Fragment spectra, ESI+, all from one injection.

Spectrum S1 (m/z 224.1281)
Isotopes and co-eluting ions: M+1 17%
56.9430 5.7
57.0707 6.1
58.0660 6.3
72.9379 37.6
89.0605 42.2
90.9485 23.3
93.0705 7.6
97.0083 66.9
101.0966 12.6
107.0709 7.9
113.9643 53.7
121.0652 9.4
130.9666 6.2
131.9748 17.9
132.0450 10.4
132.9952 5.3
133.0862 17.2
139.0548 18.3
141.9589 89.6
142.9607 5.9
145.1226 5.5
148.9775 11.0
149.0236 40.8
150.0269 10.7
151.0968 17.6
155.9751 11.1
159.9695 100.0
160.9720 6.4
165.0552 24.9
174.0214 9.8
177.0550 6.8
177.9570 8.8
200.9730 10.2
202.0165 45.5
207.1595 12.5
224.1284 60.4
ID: Best ion formula, uncertain: C12H18NO3+. The call may need more than this one scan. Much of the strong signal is not assigned to this ion. Retention time: 935 s. Collision energy 30.

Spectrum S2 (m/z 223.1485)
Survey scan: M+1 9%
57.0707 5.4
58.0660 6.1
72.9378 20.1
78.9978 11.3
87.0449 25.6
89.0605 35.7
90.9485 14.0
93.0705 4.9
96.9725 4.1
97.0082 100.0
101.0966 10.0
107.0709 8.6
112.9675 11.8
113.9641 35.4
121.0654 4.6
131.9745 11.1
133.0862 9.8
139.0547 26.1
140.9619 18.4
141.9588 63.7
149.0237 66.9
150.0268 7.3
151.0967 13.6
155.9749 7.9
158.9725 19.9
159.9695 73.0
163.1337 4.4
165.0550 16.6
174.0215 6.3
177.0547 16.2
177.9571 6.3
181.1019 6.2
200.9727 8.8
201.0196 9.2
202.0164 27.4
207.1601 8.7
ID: Unassigned. Retention time: 955 s. Collision energy 30.

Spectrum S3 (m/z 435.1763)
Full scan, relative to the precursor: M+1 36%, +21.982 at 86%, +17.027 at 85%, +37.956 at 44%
57.0343 54.4 (C3H5O+)
68.0315 10.6
75.0450 74.3 (C3H7O2+)
83.9275 11.1
90.9773 20.2
93.0554 100.0 (C3H9O3+)
106.0659 20.5 (C7H8N+)
132.0450 66.7 (C8H6NO+)
408.0299 12.6
ID: Best ion formula, uncertain: C21H27N2O8+. Estimated probability 0.63. Retention time: 935 s. Collision energy 30.
Ranked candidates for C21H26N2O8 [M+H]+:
  O=C(Nc1ccc(Cc2ccc(NC(=O)OCC(O)CO)cc2)cc1)OCC(O)CO (in silico): 0.18
  something else: 0.82

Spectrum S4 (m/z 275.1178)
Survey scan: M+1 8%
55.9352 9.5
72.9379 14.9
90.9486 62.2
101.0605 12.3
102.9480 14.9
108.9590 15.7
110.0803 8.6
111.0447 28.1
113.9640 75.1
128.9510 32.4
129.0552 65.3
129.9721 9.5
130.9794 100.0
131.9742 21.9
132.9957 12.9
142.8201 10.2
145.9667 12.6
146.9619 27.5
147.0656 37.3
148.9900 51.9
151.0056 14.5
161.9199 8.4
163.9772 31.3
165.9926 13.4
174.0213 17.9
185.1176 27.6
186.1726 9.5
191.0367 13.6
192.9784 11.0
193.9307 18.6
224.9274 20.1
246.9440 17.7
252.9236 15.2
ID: Probably not a sample metabolite as such: iron adduct ion, FeC11H25NO3+. Estimated probability 0.91. Retention time: 950 s. Collision energy 30.

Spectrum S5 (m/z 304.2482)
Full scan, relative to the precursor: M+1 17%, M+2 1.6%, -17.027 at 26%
55.0550 1.3
69.0707 28.8 (C5H9+)
70.0742 1.2
71.0499 2.3
83.0864 1.0
111.1174 100.0 (C8H15+)
112.1207 7.7
199.1696 7.2 (C12H23O2+)
ID: [M+NH4]+ of C16H30O4, probably 2,2,4-Trimethyl-1,3-pentadienol diisobutyrate, CC(C)C(=O)OCC(C)(C)C(OC(=O)C(C)C)C(C)C. Class: Carboxylic acids and derivatives. Estimated probability 0.87. Retention time: 922 s. Collision energy 30.
Ranked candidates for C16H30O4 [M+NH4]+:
  2,2,4-Trimethyl-1,3-pentadienol diisobutyrate, CC(C)C(=O)OCC(C)(C)C(OC(=O)C(C)C)C(C)C: 0.87
  (3-butanoyloxy-2,2,4-trimethylpentyl) butanoate, CCCC(=O)OCC(C)(C)C(OC(=O)CCC)C(C)C: 0.04
  something else: 0.09

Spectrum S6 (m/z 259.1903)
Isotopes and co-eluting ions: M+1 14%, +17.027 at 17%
57.0707 15.7 (C4H9+)
58.0742 4.7
101.0602 40.6 (C5H9O2+)
105.9732 4.1
111.0446 39.2 (C6H7O2+)
113.0600 10.9 (C6H9O2+)
129.0551 73.2 (C6H9O3+)
130.0574 4.2
133.9506 7.2
135.0319 4.5
139.9630 9.0
147.0654 42.6 (C6H11O4+)
157.9749 9.6
171.1020 12.4 (C9H15O3+ (loss of C5H12O))
174.9852 100.0
184.9698 5.1
185.1179 16.4 (C10H17O3+ (loss of C4H10O))
200.0224 4.5
208.9564 7.4
214.2645 5.1
217.0319 13.5
236.9511 5.4
ID: [M+H]+ of C14H26O4; best candidate, uncertain: dibutyladipate, CCCCOC(=O)CCCCC(=O)OCCCC. Estimated probability 0.54. Retention time: 923 s. Collision energy 30.
Ranked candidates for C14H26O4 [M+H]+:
  dibutyladipate, CCCCOC(=O)CCCCC(=O)OCCCC: 0.54
  Diisobutyl adipate, CC(C)COC(=O)CCCCC(=O)OCC(C)C: 0.19
  something else: 0.27

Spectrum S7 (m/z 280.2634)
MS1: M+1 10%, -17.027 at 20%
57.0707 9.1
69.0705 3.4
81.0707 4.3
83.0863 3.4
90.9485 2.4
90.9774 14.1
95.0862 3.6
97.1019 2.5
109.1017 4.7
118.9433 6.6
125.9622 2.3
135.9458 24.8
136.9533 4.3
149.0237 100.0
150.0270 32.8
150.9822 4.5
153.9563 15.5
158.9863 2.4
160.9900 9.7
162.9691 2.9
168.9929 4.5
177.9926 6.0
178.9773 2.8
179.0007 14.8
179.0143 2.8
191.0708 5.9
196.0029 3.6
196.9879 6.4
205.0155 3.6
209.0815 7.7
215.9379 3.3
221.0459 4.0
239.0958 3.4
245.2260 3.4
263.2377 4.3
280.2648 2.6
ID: Best ion formula, uncertain: C18H34NO+. The call may need more than this one scan. Much of the strong signal is not assigned to this ion. Retention time: 933 s. Collision energy 30.

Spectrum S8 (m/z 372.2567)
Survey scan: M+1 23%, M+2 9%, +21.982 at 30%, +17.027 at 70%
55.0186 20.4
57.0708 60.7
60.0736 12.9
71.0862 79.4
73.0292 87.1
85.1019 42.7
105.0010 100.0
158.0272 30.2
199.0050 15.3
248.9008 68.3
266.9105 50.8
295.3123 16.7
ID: No confident match or formula. Retention time: 952 s. Collision energy 30.

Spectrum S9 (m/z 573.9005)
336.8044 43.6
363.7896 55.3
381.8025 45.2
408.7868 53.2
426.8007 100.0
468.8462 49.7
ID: Likely inorganic or metal-containing ion. Estimated probability 0.80. Retention time: 947 s. Collision energy 30.

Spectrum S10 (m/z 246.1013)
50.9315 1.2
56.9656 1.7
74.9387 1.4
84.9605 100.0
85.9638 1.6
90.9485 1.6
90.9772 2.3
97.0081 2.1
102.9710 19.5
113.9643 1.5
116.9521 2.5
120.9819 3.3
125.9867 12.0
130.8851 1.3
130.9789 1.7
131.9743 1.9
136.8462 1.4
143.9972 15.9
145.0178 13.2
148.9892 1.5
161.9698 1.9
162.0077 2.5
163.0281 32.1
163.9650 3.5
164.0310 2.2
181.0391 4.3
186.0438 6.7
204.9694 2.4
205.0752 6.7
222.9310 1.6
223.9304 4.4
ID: Probably not a sample metabolite as such: calcium adduct ion, CaC9H20NO4+. Estimated probability 0.85. Retention time: 943 s. Collision energy 30.

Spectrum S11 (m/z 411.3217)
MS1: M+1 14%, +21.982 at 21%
54.9196 12.0
56.9453 14.1
63.9821 14.9
84.0451 40.0 (C4H6NO+)
90.9771 22.1
102.0134 15.3
102.0894 14.1
129.0659 47.0 (C5H9N2O2+)
130.0505 100.0 (C5H8NO3+)
147.0769 71.2 (C5H11N2O3+)
203.8000 16.8
247.2423 22.0 (C18H31+)
ID: A weak lead: FA 18:1 amide of glutamine, C23H42N2O4, [M+H]+. Estimated probability 0.62. Retention time: 928 s. Collision energy 30.

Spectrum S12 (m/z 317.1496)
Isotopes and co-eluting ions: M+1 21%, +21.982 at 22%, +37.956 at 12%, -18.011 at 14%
106.0657 94.9 (C7H8N+)
107.0692 19.5
111.1175 12.9 (C8H15+)
125.0967 22.1 (C8H13O+)
132.0442 63.7 (C8H6NO+)
150.0554 65.4 (C8H8NO2+)
153.9259 11.7
157.0412 10.1
172.9531 10.5
224.0933 11.3 (C11H14NO4+ (loss of C6H7N))
224.9270 20.3
225.1026 100.0 (C14H13N2O+ (loss of C3H8O3))
226.1065 11.8
234.9203 15.4
236.8763 10.1
236.9269 15.7
254.8884 17.6
294.9667 18.2
ID: Best ion formula, uncertain: C17H21N2O4+. A better scan would help confirm this. Estimated probability 0.79. Retention time: 955 s. Collision energy 30.
Ranked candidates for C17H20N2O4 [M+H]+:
  Nc1ccc(Cc2ccc(NC(=O)OCC(O)CO)cc2)cc1 (in silico): 0.13
  something else: 0.87

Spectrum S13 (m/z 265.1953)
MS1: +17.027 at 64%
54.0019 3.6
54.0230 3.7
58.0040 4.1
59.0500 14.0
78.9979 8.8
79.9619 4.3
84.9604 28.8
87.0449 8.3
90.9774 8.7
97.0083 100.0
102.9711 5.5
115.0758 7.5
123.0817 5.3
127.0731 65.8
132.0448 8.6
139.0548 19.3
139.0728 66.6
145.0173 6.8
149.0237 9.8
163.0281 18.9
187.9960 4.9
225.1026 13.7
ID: Not annotated. Retention time: 935 s. Collision energy 30.

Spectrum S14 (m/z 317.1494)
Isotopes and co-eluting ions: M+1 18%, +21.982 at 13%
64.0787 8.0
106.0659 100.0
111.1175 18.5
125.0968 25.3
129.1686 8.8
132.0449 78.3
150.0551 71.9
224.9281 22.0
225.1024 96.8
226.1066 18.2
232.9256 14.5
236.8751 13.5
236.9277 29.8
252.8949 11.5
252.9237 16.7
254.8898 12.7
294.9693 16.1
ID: Candidate ion formulas, none certain: C17H21N2O4+ 0.93. Top candidate: [M+H]+ of C17H20N2O4. If C17H21N2O4+: fragments: 225.1024 C14H13N2O+, 150.0551 C8H8NO2+, 132.0449 C8H6NO+, 125.0968 C8H13O+, 111.1175 C8H15+, 106.0659 C7H8N+. Retention time: 918 s. Collision energy 30.

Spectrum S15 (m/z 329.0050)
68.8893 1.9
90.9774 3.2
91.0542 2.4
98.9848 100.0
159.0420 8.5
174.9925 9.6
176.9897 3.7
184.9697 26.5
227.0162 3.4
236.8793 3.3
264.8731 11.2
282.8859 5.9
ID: Likely inorganic or metal-containing ion. A better scan would help confirm this. Estimated probability 0.78. Retention time: 939 s. Collision energy 30.

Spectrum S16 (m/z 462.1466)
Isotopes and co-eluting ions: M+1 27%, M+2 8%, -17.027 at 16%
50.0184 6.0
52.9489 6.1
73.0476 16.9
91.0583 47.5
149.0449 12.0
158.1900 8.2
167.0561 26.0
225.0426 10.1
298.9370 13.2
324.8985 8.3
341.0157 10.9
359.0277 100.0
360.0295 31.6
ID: Likely siloxane background ion. Estimated probability 0.95. Retention time: 926 s. Collision energy 30.

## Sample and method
Source given for the study: Reticulitermes speratus
Acquired on: Q Exactive
This injection: tissue: Soldier midgut content; isolate: SMC_MT552; organism: Reticulitermes speratus
